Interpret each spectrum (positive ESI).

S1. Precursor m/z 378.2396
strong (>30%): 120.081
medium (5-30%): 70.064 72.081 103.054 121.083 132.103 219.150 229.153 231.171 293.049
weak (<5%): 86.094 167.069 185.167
C20H32N3O4+; most likely C20H31N3O4 as [M+H]+. No structure assigned. Retention time: 3.5 min.
Candidates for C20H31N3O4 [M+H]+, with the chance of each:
- 5% Phe-Val-Ile, CCC(C)C(NC(=O)C(NC(=O)C(N)Cc1ccccc1)C(C)C)C(=O)O
- 5% Phe-Leu-Val, CC(C)CC(NC(=O)C(N)Cc1ccccc1)C(=O)NC(C(=O)O)C(C)C
- 4% Phe-Ile-Val, CCC(C)C(NC(=O)C(N)Cc1ccccc1)C(=O)NC(C(=O)O)C(C)C
- 86% something else
Annotated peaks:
- 72.081: C4H10N+
- 103.054: C8H7+
- 120.081: C8H10N+
- 132.103: C6H14NO2+
- 219.150: C13H19N2O+ loss of C7H13NO3
- 231.171: C11H23N2O3+ loss of C9H9NO

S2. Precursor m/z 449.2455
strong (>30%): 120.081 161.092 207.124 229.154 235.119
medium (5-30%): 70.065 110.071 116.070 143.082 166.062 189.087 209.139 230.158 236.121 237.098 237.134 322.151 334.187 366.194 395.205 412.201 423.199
Reads as magnesium adduct ion (MgC17H37N4O8+). Retention time: 3.5 min.

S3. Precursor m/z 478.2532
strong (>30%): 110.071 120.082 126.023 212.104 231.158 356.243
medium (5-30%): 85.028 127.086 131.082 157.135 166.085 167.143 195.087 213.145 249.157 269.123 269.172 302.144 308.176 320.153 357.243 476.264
Best ion formula, uncertain: C22H37N3NaO7+. This ion alone may not settle the call. Retention time: 3.6 min.
Annotated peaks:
- 85.028: C4H5O2+
- 110.071: C5H8N3+
- 120.082: C8H10N+
- 127.086: C6H11N2O+
- 131.082: C5H11N2O2+
- 166.085: C9H12NO2+
- 167.143: C11H19O+
- 195.087: C7H15O6+
- 212.104: C9H14N3O3+
- 231.158: C12H23O4+
- 249.157: C12H22N2NaO2+
- 308.176: C19H22N3O+ loss of C3H15NaO6
- 356.243: C19H34NO5+ loss of C3H3N2NaO2

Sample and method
Source: Acinonyx jubatus
Acquired on: maXis
Health: healthy
Treatment: Special Beef diet
Material: feces
Study: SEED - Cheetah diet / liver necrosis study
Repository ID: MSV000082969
